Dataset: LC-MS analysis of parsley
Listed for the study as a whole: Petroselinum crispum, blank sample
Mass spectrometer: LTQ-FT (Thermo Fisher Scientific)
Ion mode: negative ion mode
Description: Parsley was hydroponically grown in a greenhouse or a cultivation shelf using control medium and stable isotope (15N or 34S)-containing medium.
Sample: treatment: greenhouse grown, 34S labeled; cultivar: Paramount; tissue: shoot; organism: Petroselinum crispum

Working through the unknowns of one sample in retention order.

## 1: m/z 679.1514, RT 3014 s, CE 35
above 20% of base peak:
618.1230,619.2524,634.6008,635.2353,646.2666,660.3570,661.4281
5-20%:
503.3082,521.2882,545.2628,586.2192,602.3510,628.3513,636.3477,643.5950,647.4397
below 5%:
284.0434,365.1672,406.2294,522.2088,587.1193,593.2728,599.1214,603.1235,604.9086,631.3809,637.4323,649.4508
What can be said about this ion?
Best ion formula, uncertain: C30H31O18-. Some main peaks are unassigned, so the spectrum may be mixed.

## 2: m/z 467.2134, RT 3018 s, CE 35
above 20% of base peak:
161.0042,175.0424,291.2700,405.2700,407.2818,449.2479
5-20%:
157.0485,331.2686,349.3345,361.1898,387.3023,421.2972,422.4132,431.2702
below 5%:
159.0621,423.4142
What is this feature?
Best ion formula, uncertain: C20H35O12-. This scan alone may not settle the call. Some main peaks are unassigned, so the spectrum may be mixed.

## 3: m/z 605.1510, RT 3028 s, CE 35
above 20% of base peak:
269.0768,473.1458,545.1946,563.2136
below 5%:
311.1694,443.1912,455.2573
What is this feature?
Ion formula C28H29O15-; adduct and structure open. This scan alone may not settle the call. Some main peaks are unassigned, so the spectrum may be mixed.

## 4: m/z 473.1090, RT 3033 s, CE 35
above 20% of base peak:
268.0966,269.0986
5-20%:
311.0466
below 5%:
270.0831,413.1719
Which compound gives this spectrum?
Ion formula C23H21O11-; adduct and structure open. This scan alone may not settle the call.

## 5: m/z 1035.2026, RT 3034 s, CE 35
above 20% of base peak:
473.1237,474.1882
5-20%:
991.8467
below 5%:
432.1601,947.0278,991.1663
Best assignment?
Best ion formula, uncertain: C48H43O26-. This scan alone may not settle the call.

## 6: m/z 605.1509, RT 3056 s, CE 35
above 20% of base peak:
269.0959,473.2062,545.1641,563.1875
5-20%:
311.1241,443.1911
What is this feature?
Ion formula C28H29O15-; adduct and structure open. This scan alone may not settle the call.

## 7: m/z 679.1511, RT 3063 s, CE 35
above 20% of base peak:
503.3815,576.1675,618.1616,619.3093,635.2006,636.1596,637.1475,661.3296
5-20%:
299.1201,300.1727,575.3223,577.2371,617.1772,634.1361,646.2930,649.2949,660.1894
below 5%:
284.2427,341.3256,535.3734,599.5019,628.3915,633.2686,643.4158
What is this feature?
Best ion formula, uncertain: C30H31O18-. Some main peaks are unassigned, so the spectrum may be mixed.

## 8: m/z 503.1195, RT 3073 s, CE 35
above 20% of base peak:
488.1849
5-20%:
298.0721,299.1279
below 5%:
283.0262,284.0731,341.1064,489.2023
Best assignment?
Ion formula C24H23O12-; adduct and structure open. This scan alone may not settle the call. Some main peaks are unassigned, so the spectrum may be mixed.

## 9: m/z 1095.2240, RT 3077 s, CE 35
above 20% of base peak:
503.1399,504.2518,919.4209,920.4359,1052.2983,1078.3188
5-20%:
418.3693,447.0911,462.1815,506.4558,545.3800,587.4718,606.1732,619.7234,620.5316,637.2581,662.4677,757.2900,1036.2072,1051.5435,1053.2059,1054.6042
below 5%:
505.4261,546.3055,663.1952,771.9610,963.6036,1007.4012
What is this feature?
Assigned ions: 637.2581 C42H37O6-, 503.1399 C21H27O14-. Best ion formula, uncertain: C50H47O28-. Some main peaks are unassigned, so the spectrum may be mixed.

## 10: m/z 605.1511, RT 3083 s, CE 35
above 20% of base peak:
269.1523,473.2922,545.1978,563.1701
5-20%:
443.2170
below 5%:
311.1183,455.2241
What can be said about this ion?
Ion formula C28H29O15-; adduct and structure open. This scan alone may not settle the call. Some main peaks are unassigned, so the spectrum may be mixed.

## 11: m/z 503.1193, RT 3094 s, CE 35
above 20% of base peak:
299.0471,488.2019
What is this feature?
Ion formula C24H23O12-; adduct and structure open. This scan alone may not settle the call. Some main peaks are unassigned, so the spectrum may be mixed.

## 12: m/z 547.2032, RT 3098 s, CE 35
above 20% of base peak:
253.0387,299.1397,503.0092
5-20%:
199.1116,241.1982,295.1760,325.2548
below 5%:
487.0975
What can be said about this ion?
Ion formula C24H35O14-; adduct and structure open. This scan alone may not settle the call. Some main peaks are unassigned, so the spectrum may be mixed. The spectrum may be mixed.

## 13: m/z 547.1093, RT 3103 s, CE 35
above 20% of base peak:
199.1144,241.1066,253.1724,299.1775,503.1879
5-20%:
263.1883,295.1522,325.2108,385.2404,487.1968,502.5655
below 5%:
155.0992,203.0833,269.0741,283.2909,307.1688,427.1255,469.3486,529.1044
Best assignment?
Best ion formula, uncertain: C25H23O14-. This scan alone may not settle the call. Some main peaks are unassigned, so the spectrum may be mixed.

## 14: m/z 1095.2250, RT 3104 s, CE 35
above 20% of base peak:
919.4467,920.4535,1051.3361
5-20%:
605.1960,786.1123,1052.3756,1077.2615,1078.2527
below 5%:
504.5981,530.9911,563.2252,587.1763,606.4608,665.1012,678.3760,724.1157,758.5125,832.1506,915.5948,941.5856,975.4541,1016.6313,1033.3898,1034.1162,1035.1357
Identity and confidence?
Best ion formula, uncertain: C50H47O28-. Some main peaks are unassigned, so the spectrum may be mixed.

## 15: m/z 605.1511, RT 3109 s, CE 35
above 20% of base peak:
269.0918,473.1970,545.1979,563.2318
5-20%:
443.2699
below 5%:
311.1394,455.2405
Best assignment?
Ion formula C28H29O15-; adduct and structure open. This scan alone may not settle the call. Some main peaks are unassigned, so the spectrum may be mixed.

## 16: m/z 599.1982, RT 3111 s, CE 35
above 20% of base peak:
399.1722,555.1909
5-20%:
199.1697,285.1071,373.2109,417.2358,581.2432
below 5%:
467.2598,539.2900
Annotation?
Best ion formula, uncertain: C27H35O15-. This scan alone may not settle the call. Some main peaks are unassigned, so the spectrum may be mixed.

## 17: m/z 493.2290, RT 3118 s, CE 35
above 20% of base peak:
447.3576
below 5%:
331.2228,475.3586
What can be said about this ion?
Best ion formula, uncertain: C22H37O12-. This scan alone may not settle the call. Some main peaks are unassigned, so the spectrum may be mixed.

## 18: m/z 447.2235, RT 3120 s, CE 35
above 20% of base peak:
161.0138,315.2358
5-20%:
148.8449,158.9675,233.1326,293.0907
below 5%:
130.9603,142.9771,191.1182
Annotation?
Ion formula C21H35O10-; adduct and structure open. This scan alone may not settle the call. Some main peaks are unassigned, so the spectrum may be mixed.

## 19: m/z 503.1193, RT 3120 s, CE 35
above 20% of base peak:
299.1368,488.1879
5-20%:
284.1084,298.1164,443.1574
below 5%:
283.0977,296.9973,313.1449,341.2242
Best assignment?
Best ion formula, uncertain: C24H23O12-. This scan alone may not settle the call. Some main peaks are unassigned, so the spectrum may be mixed.
